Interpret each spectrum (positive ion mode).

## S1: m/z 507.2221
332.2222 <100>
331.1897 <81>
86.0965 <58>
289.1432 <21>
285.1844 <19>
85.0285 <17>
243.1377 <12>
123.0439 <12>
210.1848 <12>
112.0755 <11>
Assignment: Precursor loses C6H8O6 to 331.1897. By mass alone: 123.0439 C7H7O2+, 112.0755 C6H10NO+, 86.0965 C5H12N+, 85.0285 C4H5O2+. Possible markers: 86.0965 (leucine or isoleucine immonium). Elutes at 4.6 min.

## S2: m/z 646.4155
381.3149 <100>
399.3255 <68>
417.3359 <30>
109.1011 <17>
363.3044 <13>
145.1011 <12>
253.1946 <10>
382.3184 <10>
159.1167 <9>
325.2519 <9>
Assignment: Likely formula C33H56O11 ([M+NH4]+, ion C33H60NO11+). Elutes at 4.6 min.

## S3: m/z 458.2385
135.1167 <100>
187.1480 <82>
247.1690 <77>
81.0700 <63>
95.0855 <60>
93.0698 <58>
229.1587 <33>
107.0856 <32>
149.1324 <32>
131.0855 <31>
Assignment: Best ion formula, uncertain: C22H36NO9+. Confidence 0.63. Elutes at 4.6 min.
Assigned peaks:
  247.1690: C16H23O2+
  229.1587: C16H21O+
  187.1480: C14H19+
  149.1324: C11H17+
  135.1167: C10H15+
  131.0855: C10H11+
  107.0856: C8H11+
  95.0855: C7H11+
  93.0698: C7H9+
  81.0700: C6H9+

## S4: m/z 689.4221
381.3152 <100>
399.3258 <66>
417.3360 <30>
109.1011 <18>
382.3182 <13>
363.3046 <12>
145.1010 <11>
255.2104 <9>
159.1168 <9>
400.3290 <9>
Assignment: By mass alone: 159.1168 C12H15+, 145.1010 C11H13+, 109.1011 C8H13+. Elutes at 4.7 min.

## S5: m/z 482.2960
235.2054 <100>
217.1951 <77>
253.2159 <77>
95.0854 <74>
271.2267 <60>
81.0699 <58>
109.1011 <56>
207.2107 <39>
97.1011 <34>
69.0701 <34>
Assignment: Likely formula C22H40O10 ([M+NH4]+, ion C22H44NO10+). Class: Fatty Acyls. Confidence 0.81. Elutes at 4.7 min.
Assigned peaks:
  271.2267: C16H31O3+
  253.2159: C16H29O2+
  235.2054: C16H27O+
  217.1951: C16H25+
  207.2107: C15H27+
  109.1011: C8H13+
  97.1011: C7H13+
  95.0854: C7H11+
  81.0699: C6H9+
  69.0701: C5H9+

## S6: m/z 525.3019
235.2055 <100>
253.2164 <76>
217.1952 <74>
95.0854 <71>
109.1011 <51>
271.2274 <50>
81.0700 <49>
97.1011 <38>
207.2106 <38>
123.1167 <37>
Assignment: By mass alone: 123.1167 C9H15+, 109.1011 C8H13+, 97.1011 C7H13+, 95.0854 C7H11+, 81.0700 C6H9+. Elutes at 4.7 min.

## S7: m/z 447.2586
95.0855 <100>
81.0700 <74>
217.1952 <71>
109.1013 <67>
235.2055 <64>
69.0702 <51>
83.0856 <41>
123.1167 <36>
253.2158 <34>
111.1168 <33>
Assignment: Best ion formula, uncertain: C22H39O9+. Confidence 0.86. Elutes at 4.7 min.
Assigned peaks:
  253.2158: C16H29O2+
  235.2055: C16H27O+
  217.1952: C16H25+
  123.1167: C9H15+
  111.1168: C8H15+
  109.1013: C8H13+
  95.0855: C7H11+
  83.0856: C6H11+
  81.0700: C6H9+
  69.0702: C5H9+

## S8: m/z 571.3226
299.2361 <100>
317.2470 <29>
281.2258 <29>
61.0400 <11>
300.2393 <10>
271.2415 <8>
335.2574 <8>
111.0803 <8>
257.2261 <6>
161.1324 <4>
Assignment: By mass alone: 111.0803 C7H11O+. Tentative formulas, best first: C28H47N2O10+, score 0.17. Elutes at 4.7 min.

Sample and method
Species: Homo sapiens
Acquired on: Q Exactive
Preparation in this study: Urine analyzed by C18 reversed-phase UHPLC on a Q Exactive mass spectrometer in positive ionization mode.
Sample: material: urine; clinical group: healthy; method: C18 RP-UHPLC positive mode, Q Exactive
Title: SEED Grants - - Urine
